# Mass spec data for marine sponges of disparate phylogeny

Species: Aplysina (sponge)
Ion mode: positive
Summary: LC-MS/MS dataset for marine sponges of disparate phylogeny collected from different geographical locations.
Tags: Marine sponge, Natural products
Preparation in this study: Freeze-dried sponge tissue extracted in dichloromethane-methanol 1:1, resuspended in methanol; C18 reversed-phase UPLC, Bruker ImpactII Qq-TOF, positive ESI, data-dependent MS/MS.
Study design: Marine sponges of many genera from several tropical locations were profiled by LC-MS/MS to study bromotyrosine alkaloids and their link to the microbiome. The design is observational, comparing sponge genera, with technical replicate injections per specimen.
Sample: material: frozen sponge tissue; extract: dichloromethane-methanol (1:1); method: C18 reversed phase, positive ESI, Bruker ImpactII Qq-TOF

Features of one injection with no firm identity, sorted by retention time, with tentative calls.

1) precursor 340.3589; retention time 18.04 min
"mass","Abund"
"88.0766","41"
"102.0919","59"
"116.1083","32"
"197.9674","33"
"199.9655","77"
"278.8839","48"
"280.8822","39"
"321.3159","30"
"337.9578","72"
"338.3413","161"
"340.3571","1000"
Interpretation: Best ion formula, uncertain: C22H46NO+.

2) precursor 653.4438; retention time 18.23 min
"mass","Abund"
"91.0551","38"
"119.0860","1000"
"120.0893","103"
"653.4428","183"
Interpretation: Best ion formula, uncertain: C40H61O7+. This ion alone may not settle the call.
Peak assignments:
- 119.0860 = C9H11+
- 653.4428 = C40H61O7+ precursor

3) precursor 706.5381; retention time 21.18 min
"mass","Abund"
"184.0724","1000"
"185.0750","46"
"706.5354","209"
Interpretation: The ion is C38H77NO8P+.
Peak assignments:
- 184.0724 = C9H12O4+•
- 706.5354 = C38H77NO8P+ precursor

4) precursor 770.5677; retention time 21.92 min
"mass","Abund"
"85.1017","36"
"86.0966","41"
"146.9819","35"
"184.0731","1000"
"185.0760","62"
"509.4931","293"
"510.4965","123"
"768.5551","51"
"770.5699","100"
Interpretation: Likely formula C43H80NO8P ([M+H]+, ion C43H81NO8P+).
Peak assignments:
- 86.0966 = C5H12N+
- 184.0731 = C5H15NO4P+
- 509.4931 = C33H65O3+
- 770.5699 = C43H81NO8P+ precursor

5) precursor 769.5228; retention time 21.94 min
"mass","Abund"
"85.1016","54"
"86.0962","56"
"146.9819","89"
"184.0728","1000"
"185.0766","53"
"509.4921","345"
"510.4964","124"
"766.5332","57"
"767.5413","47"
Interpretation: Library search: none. Formula: undetermined. Fragments with one fitting formula: 86.0962 C5H12N+, 85.1016 C6H13+.
